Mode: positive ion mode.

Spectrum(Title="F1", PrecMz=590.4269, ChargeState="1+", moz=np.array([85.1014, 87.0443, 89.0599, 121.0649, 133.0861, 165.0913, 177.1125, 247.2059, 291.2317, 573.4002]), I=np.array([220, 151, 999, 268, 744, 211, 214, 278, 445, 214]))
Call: [M+NH4]+ of C31H56O9; a weak lead is CCCCCCCCCc1ccc(OCCOCCOCCOCCOCCOCCOCCOCCO)cc1 or something close to it. Retention time: 324 s.
Ranked candidates for C31H56O9 [M+NH4]+: CCCCCCCCCc1ccc(OCCOCCOCCOCCOCCOCCOCCOCCO)cc1 0.30 | CCCCCCC(C)(C)c1ccc(OCCOCCOCCOCCOCCOCCOCCOCCO)cc1 0.20 | not listed 0.50
Peak formulas, by exact mass: 85.1014: C6H13+ | 87.0443: C4H7O2+ | 121.0649: C8H9O+ | 165.0913: C10H13O2+ | 247.2059: C17H27O+ | 291.2317: C19H31O2+ | 573.4002: C31H57O9+ (loss of NH3)

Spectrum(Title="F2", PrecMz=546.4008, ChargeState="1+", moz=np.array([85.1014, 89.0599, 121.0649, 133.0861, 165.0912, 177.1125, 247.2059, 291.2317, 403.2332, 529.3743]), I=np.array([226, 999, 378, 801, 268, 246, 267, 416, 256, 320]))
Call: [M+NH4]+ of C29H52O8; a weak lead is CCCCCCCCCc1ccc(OCCOCCOCCOCCOCCOCCOCCO)cc1 or something close to it. Class: Benzene and substituted derivatives. Retention time: 325 s.
Ranked candidates for C29H52O8 [M+NH4]+: CCCCCCCCCc1ccc(OCCOCCOCCOCCOCCOCCOCCO)cc1 0.22 | CCCCCCC(C)(C)c1ccc(OCCOCCOCCOCCOCCOCCOCCO)cc1 0.18 | not listed 0.60
Peak formulas, by exact mass: 85.1014: C6H13+ | 121.0649: C8H9O+ | 165.0912: C10H13O2+ | 247.2059: C17H27O+ | 291.2317: C19H31O2+ | 403.2332: C20H35O8+ (loss of C9H21N) | 529.3743: C29H53O8+ (loss of NH3)

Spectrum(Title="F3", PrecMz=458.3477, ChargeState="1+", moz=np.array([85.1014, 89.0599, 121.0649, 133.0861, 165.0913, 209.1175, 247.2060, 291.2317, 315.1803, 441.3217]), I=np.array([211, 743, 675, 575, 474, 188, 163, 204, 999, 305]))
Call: [M+NH4]+ of C25H44O6; a weak lead is CCCCCCCCCc1ccc(OCCOCCOCCOCCOCCO)cc1 or something close to it. Class: Benzene and substituted derivatives. Retention time: 325 s.
Ranked candidates for C25H44O6 [M+NH4]+: CCCCCCC(C)(C)c1ccc(OCCOCCOCCOCCOCCO)cc1 0.28 | CCCCCCCCCc1ccc(OCCOCCOCCOCCOCCO)cc1 0.14 | not listed 0.58
Peak formulas, by exact mass: 85.1014: C6H13+ | 121.0649: C8H9O+ | 165.0913: C10H13O2+ | 209.1175: C12H17O3+ | 247.2060: C17H27O+ | 315.1803: C16H27O6+ (loss of C9H21N) | 441.3217: C25H45O6+ (loss of NH3)

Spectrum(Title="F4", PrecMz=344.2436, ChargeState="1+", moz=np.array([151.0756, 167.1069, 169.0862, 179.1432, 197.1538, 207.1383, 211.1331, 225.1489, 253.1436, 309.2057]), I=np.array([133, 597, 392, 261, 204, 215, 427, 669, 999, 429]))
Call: C18H34NO5+; most likely C18H30O5 as [M+NH4]+. No structure assigned. Retention time: 325 s.
Peak formulas, by exact mass: 151.0756: C9H11O2+ (loss of C9H23NO3) | 167.1069: C10H15O2+ (loss of C8H19NO3) | 169.0862: C9H13O3+ (loss of C9H21NO2) | 179.1432: C12H19O+ (loss of C6H15NO4) | 197.1538: C12H21O2+ (loss of C6H13NO3) | 211.1331: C12H19O3+ (loss of C6H15NO2) | 225.1489: C13H21O3+ (loss of C5H13NO2) | 309.2057: C18H29O4+ (loss of H2O + NH3)

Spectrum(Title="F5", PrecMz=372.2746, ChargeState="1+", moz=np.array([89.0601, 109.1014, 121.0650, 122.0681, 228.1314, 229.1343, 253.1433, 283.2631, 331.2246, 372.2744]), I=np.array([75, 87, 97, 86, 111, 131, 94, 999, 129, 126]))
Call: Best ion formula, uncertain: C20H38NO5+. Retention time: 326 s.
Peak formulas, by exact mass: 109.1014: C8H13+ | 121.0650: C8H9O+ | 283.2631: C18H35O2+ (loss of C2H3NO3) | 372.2744: C20H38NO5+ precursor

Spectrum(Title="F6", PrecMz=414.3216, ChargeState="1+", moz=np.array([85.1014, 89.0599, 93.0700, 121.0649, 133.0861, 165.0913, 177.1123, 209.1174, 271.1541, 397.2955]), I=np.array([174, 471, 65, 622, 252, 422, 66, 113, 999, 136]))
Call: C23H44NO5+; most likely C23H40O5 as [M+NH4]+. No structure assigned. Retention time: 326 s.
Ranked candidates for C23H40O5 [M+NH4]+: CCCCCCC(C)(C)c1ccc(OCCOCCOCCOCCO)cc1 0.30 | not listed 0.70
Peak formulas, by exact mass: 85.1014: C6H13+ | 93.0700: C7H9+ | 121.0649: C8H9O+ | 165.0913: C10H13O2+ | 209.1174: C12H17O3+ | 271.1541: C14H23O5+ (loss of C9H21N) | 397.2955: C23H41O5+ (loss of NH3)

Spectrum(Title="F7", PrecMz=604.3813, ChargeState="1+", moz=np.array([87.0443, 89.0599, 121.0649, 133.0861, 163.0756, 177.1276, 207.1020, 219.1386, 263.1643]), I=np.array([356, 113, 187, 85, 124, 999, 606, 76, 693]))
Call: [M+NH4]+ of C34H50O8; probably Cc1cc(CCC(=O)OCCOCCOCCOC(=O)CCc2cc(C)c(O)c(C(C)(C)C)c2)cc(C(C)(C)C)c1O or a near isomer. Retention time: 327 s.
Ranked candidates for C34H50O8 [M+NH4]+: Cc1cc(CCC(=O)OCCOCCOCCOC(=O)CCc2cc(C)c(O)c(C(C)(C)C)c2)cc(C(C)(C)C)c1O 0.27 | Cc1cc(O)c(C(C)(C)C)cc1CCC(=O)OCCOCCOCCOC(=O)CCc1cc(C(C)(C)C)c(O)cc1C 0.08 | CCCCc1cc(CCC(=O)OCCOCCOCCOC(=O)CCc2cc(C)c(O)c(CCCC)c2)cc(C)c1O 0.04 | Cc1cc(CCC(=O)OCCOCCOCCOC(=O)CCc2cc(C)c(O)c(CC(C)C)c2)cc(CC(C)C)c1O 0.04 | Cc1c(CCC(=O)OCCOCCOCCOC(=O)CCc2ccc(O)c(C(C)(C)C)c2C)ccc(O)c1C(C)(C)C 0.03 | not listed 0.54
Peak formulas, by exact mass: 87.0443: C4H7O2+ | 121.0649: C8H9O+ | 163.0756: C10H11O2+ | 177.1276: C12H17O+ | 207.1020: C12H15O3+ | 219.1386: C14H19O2+ | 263.1643: C16H23O3+

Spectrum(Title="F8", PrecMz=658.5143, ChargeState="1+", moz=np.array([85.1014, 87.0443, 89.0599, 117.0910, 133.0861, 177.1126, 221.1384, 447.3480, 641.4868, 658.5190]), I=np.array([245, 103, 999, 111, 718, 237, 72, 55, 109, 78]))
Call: [M+NH4]+ of C33H68O11; a weak lead is C13-Alcohol-10-ethoxylate, CCCCCCCCCCCCCOCCOCCOCCOCCOCCOCCOCCOCCOCCOCCO or something close to it. Retention time: 327 s.
Ranked candidates for C33H68O11 [M+NH4]+: C13-Alcohol-10-ethoxylate, CCCCCCCCCCCCCOCCOCCOCCOCCOCCOCCOCCOCCOCCOCCO 0.41 | CC(C)CCCCCCCCCCOCCOCCOCCOCCOCCOCCOCCOCCOCCOCCO 0.05 | not listed 0.54
Peak formulas, by exact mass: 85.1014: C6H13+ | 87.0443: C4H7O2+ | 89.0599: C4H9O2+ | 117.0910: C6H13O2+ | 133.0861: C6H13O3+ | 177.1126: C8H17O4+ | 221.1384: C10H21O5+ | 641.4868: C33H69O11+ (loss of NH3)

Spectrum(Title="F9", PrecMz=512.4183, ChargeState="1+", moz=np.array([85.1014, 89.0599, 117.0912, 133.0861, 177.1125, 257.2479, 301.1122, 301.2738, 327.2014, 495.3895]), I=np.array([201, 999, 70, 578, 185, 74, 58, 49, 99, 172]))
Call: [M+NH4]+ of C26H54O8; probably Dodecylheptaglycol, CCCCCCCCCCCCOCCOCCOCCOCCOCCOCCOCCO or a near isomer. Class: Organooxygen compounds. Retention time: 328 s.
Ranked candidates for C26H54O8 [M+NH4]+: Dodecylheptaglycol, CCCCCCCCCCCCOCCOCCOCCOCCOCCOCCOCCO 0.70 | not listed 0.30
Peak formulas, by exact mass: 85.1014: C6H13+ | 89.0599: C4H9O2+ | 117.0912: C6H13O2+ | 133.0861: C6H13O3+ | 177.1125: C8H17O4+ | 257.2479: C16H33O2+ | 327.2014: C14H31O8+ (loss of C12H27N) | 495.3895: C26H55O8+ (loss of NH3)

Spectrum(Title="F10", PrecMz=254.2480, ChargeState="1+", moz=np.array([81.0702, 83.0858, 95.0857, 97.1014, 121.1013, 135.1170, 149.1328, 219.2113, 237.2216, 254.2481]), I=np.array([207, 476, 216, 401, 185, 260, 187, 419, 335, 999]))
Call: C16H32NO+; most likely C16H31NO as [M+H]+. No structure assigned. Class: Fatty Acyls. Retention time: 329 s.
Peak formulas, by exact mass: 81.0702: C6H9+ (loss of C10H23NO) | 83.0858: C6H11+ (loss of C10H21NO) | 95.0857: C7H11+ (loss of C9H21NO) | 97.1014: C7H13+ (loss of C9H19NO) | 121.1013: C9H13+ (loss of C7H19NO) | 135.1170: C10H15+ (loss of C6H17NO) | 219.2113: C16H27+ (loss of H2O + NH3) | 237.2216: C16H29O+ (loss of NH3) | 254.2481: C16H32NO+ precursor

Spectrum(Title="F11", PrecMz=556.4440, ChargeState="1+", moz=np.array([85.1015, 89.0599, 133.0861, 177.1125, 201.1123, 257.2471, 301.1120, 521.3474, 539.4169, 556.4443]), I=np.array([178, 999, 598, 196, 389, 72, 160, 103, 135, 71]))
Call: [M+NH4]+ of C28H58O9; a weak lead is Octaethylene glycol monododecyl ether, CCCCCCCCCCCCOCCOCCOCCOCCOCCOCCOCCOCCO or something close to it. Class: Organooxygen compounds. This scan alone may not settle the call. Retention time: 329 s.
Ranked candidates for C28H58O9 [M+NH4]+: Octaethylene glycol monododecyl ether, CCCCCCCCCCCCOCCOCCOCCOCCOCCOCCOCCOCCO 0.69 | not listed 0.31
Peak formulas, by exact mass: 85.1015: C6H13+ | 89.0599: C4H9O2+ | 133.0861: C6H13O3+ | 177.1125: C8H17O4+ | 201.1123: C10H17O4+ | 257.2471: C16H33O2+ | 539.4169: C28H59O9+ (loss of NH3) | 556.4443: C28H62NO9+ precursor

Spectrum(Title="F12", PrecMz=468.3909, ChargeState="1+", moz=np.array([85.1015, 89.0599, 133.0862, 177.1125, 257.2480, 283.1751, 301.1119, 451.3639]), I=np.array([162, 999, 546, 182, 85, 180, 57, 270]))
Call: C24H54NO7+; most likely C24H50O7 as [M+NH4]+. No structure assigned. Retention time: 330 s.
Ranked candidates for C24H50O7 [M+NH4]+: Hexaethylene glycol monododecyl ether, CCCCCCCCCCCCOCCOCCOCCOCCOCCOCCO 0.38 | CCCCCCCCCCC(C)OCCOCCOCCOCCOCCOCCO (in silico) 0.05 | not listed 0.57
Peak formulas, by exact mass: 85.1015: C6H13+ | 257.2480: C16H33O2+ | 283.1751: C12H27O7+ (loss of C12H27N) | 451.3639: C24H51O7+ (loss of NH3)

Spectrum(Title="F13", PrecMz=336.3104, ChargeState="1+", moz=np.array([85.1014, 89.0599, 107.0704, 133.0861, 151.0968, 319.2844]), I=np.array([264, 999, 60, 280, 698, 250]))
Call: [M+NH4]+ of C18H38O4; probably Triethylene Glycol Monododecyl Ether, CCCCCCCCCCCCOCCOCCOCCO or a near isomer. Retention time: 330 s.
Ranked candidates for C18H38O4 [M+NH4]+: Triethylene Glycol Monododecyl Ether, CCCCCCCCCCCCOCCOCCOCCO 0.72 | 2-[2-[2-(10-methylundecoxy)ethoxy]ethoxy]ethanol, CC(C)CCCCCCCCCOCCOCCOCCO 0.06 | 2-[2-[2-(3-methylundecoxy)ethoxy]ethoxy]ethanol, CCCCCCCCC(C)CCOCCOCCOCCO 0.05 | 2-[2-[2-(9-methylundecoxy)ethoxy]ethoxy]ethanol, CCC(C)CCCCCCCCOCCOCCOCCO 0.04 | 2-[2-[2-(5-methylundecoxy)ethoxy]ethoxy]ethanol, CCCCCCC(C)CCCCOCCOCCOCCO 0.03 | not listed 0.10
Peak formulas, by exact mass: 85.1014: C6H13+ | 107.0704: C4H11O3+ | 151.0968: C6H15O4+ (loss of C12H27N) | 319.2844: C18H39O4+ (loss of NH3)

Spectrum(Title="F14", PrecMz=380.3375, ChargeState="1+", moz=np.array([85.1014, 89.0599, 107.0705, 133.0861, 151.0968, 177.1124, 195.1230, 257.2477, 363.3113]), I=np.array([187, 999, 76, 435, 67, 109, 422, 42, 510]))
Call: [M+NH4]+ of C20H42O5; probably 3,6,9,12-Tetraoxatetracosan-1-ol, CCCCCCCCCCCCOCCOCCOCCOCCO or a near isomer. Retention time: 331 s.
Ranked candidates for C20H42O5 [M+NH4]+: 3,6,9,12-Tetraoxatetracosan-1-ol, CCCCCCCCCCCCOCCOCCOCCOCCO 0.83 | 2-[2-[2-[2-(3-methylundecoxy)ethoxy]ethoxy]ethoxy]ethanol, CCCCCCCCC(C)CCOCCOCCOCCOCCO 0.06 | not listed 0.11
Peak formulas, by exact mass: 85.1014: C6H13+ | 107.0705: C4H11O3+ | 151.0968: C6H15O4+ | 195.1230: C8H19O5+ (loss of C12H27N) | 363.3113: C20H43O5+ (loss of NH3)

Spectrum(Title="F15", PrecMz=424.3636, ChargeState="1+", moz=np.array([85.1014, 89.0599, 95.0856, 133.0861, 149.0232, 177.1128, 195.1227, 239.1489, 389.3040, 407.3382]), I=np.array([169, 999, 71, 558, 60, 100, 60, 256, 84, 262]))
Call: [M+NH4]+ of C22H46O6; probably Laureth-5, CCCCCCCCCCCCOCCOCCOCCOCCOCCO or a near isomer. Class: Organooxygen compounds. Retention time: 332 s.
Ranked candidates for C22H46O6 [M+NH4]+: Laureth-5, CCCCCCCCCCCCOCCOCCOCCOCCOCCO 0.80 | not listed 0.20
Peak formulas, by exact mass: 85.1014: C6H13+ | 95.0856: C7H11+ | 195.1227: C8H19O5+ | 239.1489: C10H23O6+ (loss of C12H27N) | 407.3382: C22H47O6+ (loss of NH3)

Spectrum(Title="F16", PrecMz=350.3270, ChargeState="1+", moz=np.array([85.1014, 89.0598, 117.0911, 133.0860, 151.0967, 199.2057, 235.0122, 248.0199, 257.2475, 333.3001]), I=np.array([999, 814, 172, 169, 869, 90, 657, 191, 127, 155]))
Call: C19H44NO4+; most likely C19H40O4 as [M+NH4]+. No structure assigned. Class: Organooxygen compounds. Retention time: 337 s.
Ranked candidates for C19H40O4 [M+NH4]+: 2-[2-(2-tridecoxyethoxy)ethoxy]ethanol, CCCCCCCCCCCCCOCCOCCOCCO 0.46 | 2-[2-[2-(11-methyldodecoxy)ethoxy]ethoxy]ethanol, CC(C)CCCCCCCCCCOCCOCCOCCO 0.05 | CCCCCCCCCCCCOCCCOCCOCCO (in silico) 0.03 | not listed 0.46
Peak formulas, by exact mass: 85.1014: C6H13+ | 117.0911: C6H13O2+ | 151.0967: C6H15O4+ (loss of C13H29N) | 257.2475: C16H33O2+ (loss of C3H11NO2) | 333.3001: C19H41O4+ (loss of NH3)

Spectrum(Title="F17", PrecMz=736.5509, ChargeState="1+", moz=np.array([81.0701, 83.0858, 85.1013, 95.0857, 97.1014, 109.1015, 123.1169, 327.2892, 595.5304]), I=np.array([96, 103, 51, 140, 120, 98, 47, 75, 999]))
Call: Candidate ion formulas, none certain: C39H79NO9P+, score 0.52; C46H74NO6+, score 0.47. If right, neutral C39H78NO9P, [M+H]+. Under C39H79NO9P+: main product ions: 595.5304 C37H71O5+, 327.2892 C20H39O3+, 123.1169 C9H15+, 109.1015 C8H13+, 97.1014 C7H13+, 95.0857 C7H11+, 85.1013 C6H13+, 83.0858 C6H11+, 81.0701 C6H9+. Precursor loses C2H8NO4P to 595.5304. Retention time: 337 s.

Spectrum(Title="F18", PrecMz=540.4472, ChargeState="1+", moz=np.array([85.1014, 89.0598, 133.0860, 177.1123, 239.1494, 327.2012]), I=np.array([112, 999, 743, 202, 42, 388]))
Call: [M+NH4]+ of C28H58O8; a weak lead is CCCCCCCCCCCCCCOCCOCCOCCOCCOCCOCCOCCO or something close to it. Class: Organooxygen compounds. Retention time: 342 s.
Ranked candidates for C28H58O8 [M+NH4]+: CCCCCCCCCCCCCCOCCOCCOCCOCCOCCOCCOCCO 0.60 | not listed 0.40
Peak formulas, by exact mass: 85.1014: C6H13+ | 239.1494: C10H23O6+ | 327.2012: C14H31O8+

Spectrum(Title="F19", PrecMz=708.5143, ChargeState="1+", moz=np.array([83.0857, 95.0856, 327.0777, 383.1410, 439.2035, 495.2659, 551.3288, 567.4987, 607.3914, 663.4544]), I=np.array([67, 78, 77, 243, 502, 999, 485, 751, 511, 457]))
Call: Ion formula C37H75NO9P+; adduct and structure open. This scan alone may not settle the call. Much of the strong signal is not assigned to this ion. Retention time: 342 s.

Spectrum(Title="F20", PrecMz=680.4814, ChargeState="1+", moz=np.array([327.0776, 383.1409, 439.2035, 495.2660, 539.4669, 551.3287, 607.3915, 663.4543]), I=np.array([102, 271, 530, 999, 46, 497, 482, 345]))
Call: Likely Tris(2,4-di-tert-butylphenyl)phosphate, CC(C)(C)c1ccc(OP(=O)(Oc2ccc(C(C)(C)C)cc2C(C)(C)C)Oc2ccc(C(C)(C)C)cc2C(C)(C)C)c(C(C)(C)C)c1 (C42H63O4P, [M+NH4]+). Class: Organic phosphoric acids and derivatives. Retention time: 342 s.
Ranked candidates for C42H63O4P [M+NH4]+: Tris(2,4-di-tert-butylphenyl)phosphate, CC(C)(C)c1ccc(OP(=O)(Oc2ccc(C(C)(C)C)cc2C(C)(C)C)Oc2ccc(C(C)(C)C)cc2C(C)(C)C)c(C(C)(C)C)c1 0.84 | not listed 0.16
Peak formulas, by exact mass: 327.0776: C18H16O4P+ | 383.1409: C22H24O4P+ | 439.2035: C26H32O4P+ | 495.2660: C30H40O4P+ (loss of C12H27N) | 551.3287: C34H48O4P+ (loss of C8H19N) | 607.3915: C38H56O4P+ (loss of C4H11N) | 663.4543: C42H64O4P+ (loss of NH3)

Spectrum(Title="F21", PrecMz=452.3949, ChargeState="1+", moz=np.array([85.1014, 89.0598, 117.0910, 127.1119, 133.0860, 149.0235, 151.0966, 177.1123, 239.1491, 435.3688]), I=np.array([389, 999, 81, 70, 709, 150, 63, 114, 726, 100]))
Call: [M+NH4]+ of C24H50O6; a weak lead is CCCCCCCCCCCCCCOCCOCCOCCOCCOCCO or something close to it. Class: Organooxygen compounds. Retention time: 343 s.
Ranked candidates for C24H50O6 [M+NH4]+: CCCCCCCCCCCCCCOCCOCCOCCOCCOCCO 0.69 | not listed 0.31
Peak formulas, by exact mass: 85.1014: C6H13+ | 117.0910: C6H13O2+ | 127.1119: C8H15O+ | 151.0966: C6H15O4+ | 239.1491: C10H23O6+ | 435.3688: C24H51O6+ (loss of NH3)

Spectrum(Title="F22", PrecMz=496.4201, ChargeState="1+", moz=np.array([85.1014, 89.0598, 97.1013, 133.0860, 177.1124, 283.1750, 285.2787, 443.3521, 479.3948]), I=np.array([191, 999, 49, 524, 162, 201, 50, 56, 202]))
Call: [M+NH4]+ of C26H54O7; a weak lead is 3,6,9,12,15,18-Hexaoxadotriacontan-1-ol, CCCCCCCCCCCCCCOCCOCCOCCOCCOCCOCCO or something close to it. Class: Organooxygen compounds. Retention time: 343 s.
Ranked candidates for C26H54O7 [M+NH4]+: 3,6,9,12,15,18-Hexaoxadotriacontan-1-ol, CCCCCCCCCCCCCCOCCOCCOCCOCCOCCOCCO 0.59 | not listed 0.41
Peak formulas, by exact mass: 85.1014: C6H13+ | 97.1013: C7H13+ | 283.1750: C12H27O7+ | 479.3948: C26H55O7+ (loss of NH3)

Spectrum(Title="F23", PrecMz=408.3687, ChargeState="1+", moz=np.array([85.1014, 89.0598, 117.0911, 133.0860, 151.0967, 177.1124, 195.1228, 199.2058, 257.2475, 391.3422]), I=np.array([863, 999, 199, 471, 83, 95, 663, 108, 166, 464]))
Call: [M+NH4]+ of C22H46O5; a weak lead is 2-[2-[2-(2-tetradecoxyethoxy)ethoxy]ethoxy]ethanol, CCCCCCCCCCCCCCOCCOCCOCCOCCO or something close to it. Class: Organooxygen compounds. Retention time: 343 s.
Ranked candidates for C22H46O5 [M+NH4]+: CCCCCCCCCCOCC(C)OCC(C)OCC(C)OCC(C)O 0.25 | 2-[2-[2-(2-tetradecoxyethoxy)ethoxy]ethoxy]ethanol, CCCCCCCCCCCCCCOCCOCCOCCOCCO 0.14 | 1-[2-[2-[2-(2-butoxyethoxy)ethoxy]ethoxy]ethoxy]decane, CCCCCCCCCCOCCOCCOCCOCCOCCCC 0.10 | not listed 0.51
Peak formulas, by exact mass: 85.1014: C6H13+ | 117.0911: C6H13O2+ | 151.0967: C6H15O4+ | 195.1228: C8H19O5+ | 199.2058: C13H27O+ | 391.3422: C22H47O5+ (loss of NH3)

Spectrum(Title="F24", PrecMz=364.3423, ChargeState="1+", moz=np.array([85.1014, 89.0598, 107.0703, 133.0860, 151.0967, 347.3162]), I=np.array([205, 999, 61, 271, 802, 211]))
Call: [M+NH4]+ of C20H42O4; a weak lead is 2-[2-(2-tetradecoxyethoxy)ethoxy]ethanol, CCCCCCCCCCCCCCOCCOCCOCCO or something close to it. Class: Organooxygen compounds. Retention time: 344 s.
Ranked candidates for C20H42O4 [M+NH4]+: 2-[2-(2-tetradecoxyethoxy)ethoxy]ethanol, CCCCCCCCCCCCCCOCCOCCOCCO 0.61 | not listed 0.39
Peak formulas, by exact mass: 85.1014: C6H13+ | 107.0703: C4H11O3+ | 151.0967: C6H15O4+ | 347.3162: C20H43O4+ (loss of NH3)

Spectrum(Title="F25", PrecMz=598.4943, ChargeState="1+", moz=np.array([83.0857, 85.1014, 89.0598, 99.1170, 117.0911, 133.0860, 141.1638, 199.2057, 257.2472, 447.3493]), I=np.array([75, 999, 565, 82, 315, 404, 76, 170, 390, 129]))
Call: By mass alone: 141.1638 C10H21+, 133.0860 C6H13O3+, 117.0911 C6H13O2+, 99.1170 C7H15+, 89.0598 C4H9O2+, 85.1014 C6H13+, 83.0857 C6H11+. Often a marker: 133.0860 (polyethylene glycol unit), 89.0598 (polyethylene glycol unit); isomers are possible. Retention time: 345 s.

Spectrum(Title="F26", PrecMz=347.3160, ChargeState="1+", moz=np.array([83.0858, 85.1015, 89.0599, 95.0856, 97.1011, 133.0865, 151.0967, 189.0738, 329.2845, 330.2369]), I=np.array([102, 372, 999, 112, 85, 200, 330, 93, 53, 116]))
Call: [M+H]+ of C20H42O4; a weak lead is 2-[2-(2-tetradecoxyethoxy)ethoxy]ethanol, CCCCCCCCCCCCCCOCCOCCOCCO or something close to it. Class: Organooxygen compounds. Retention time: 345 s.
Ranked candidates for C20H42O4 [M+H]+: 2-[2-(2-tetradecoxyethoxy)ethoxy]ethanol, CCCCCCCCCCCCCCOCCOCCOCCO 0.69 | not listed 0.31
Peak formulas, by exact mass: 83.0858: C6H11+ | 85.1015: C6H13+ | 95.0856: C7H11+ | 97.1011: C7H13+ | 151.0967: C6H15O4+ (loss of C14H28)

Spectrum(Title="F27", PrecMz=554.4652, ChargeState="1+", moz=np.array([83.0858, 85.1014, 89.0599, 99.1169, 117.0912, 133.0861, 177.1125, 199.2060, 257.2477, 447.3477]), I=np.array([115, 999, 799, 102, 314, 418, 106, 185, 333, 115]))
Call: C29H64NO8+; most likely C29H60O8 as [M+NH4]+. No structure assigned. Class: Organooxygen compounds. This scan alone may not settle the call. Retention time: 346 s.
Ranked candidates for C29H60O8 [M+NH4]+: CCCCCCCCCCOCC(C)OCC(C)OCC(C)OCC(C)OCC(C)OCCOCCO (in silico) 0.17 | not listed 0.83
Peak formulas, by exact mass: 83.0858: C6H11+ | 85.1014: C6H13+ | 99.1169: C7H15+ | 117.0912: C6H13O2+ | 199.2060: C13H27O+ | 257.2477: C16H33O2+

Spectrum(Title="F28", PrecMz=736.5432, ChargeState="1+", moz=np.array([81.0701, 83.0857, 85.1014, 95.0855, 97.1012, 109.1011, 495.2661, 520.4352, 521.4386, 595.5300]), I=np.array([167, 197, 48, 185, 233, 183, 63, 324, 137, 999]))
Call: By mass alone: 109.1011 C8H13+, 97.1012 C7H13+, 95.0855 C7H11+, 83.0857 C6H11+, 81.0701 C6H9+. Retention time: 346 s.

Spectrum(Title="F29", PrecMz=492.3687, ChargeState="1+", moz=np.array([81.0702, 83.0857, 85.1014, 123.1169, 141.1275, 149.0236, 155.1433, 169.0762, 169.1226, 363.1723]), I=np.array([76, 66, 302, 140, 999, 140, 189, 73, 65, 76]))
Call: Candidate ion formulas, none certain: C29H50NO5+, score 0.75. Under C29H50NO5+: fragment formulas: 169.1226 C10H17O2+, 155.1433 C10H19O+, 149.0236 C8H5O3+, 141.1275 C9H17O+, 123.1169 C9H15+, 85.1014 C6H13+, 83.0857 C6H11+, 81.0702 C6H9+. Retention time: 347 s.

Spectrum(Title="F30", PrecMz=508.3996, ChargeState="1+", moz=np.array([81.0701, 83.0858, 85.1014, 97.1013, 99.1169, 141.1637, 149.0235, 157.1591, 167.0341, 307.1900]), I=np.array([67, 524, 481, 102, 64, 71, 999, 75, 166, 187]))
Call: C30H54NO5+; most likely C30H50O5 as [M+NH4]+. No structure assigned. Class: Benzene and substituted derivatives. Retention time: 348 s.
Peak formulas, by exact mass: 81.0701: C6H9+ | 83.0858: C6H11+ | 85.1014: C6H13+ | 97.1013: C7H13+ | 99.1169: C7H15+ | 141.1637: C10H21+ | 149.0235: C8H5O3+ | 157.1591: C10H21O+ | 167.0341: C8H7O4+ | 307.1900: C18H27O4+

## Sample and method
Organism: Amycolatopsis
Acquired on: Q-Exactive
Preparation in this study: Cell culture extracts analysed by LC-MS/MS on a Q-Exactive instrument.
Study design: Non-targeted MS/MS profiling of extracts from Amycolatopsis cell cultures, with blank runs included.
Method: Q-Exactive LC-MS/MS
Material: cell culture extract
Data set: Amycolatopsis Extracts
Tags: Amycolatopsis, LC-MS/MS, extracts
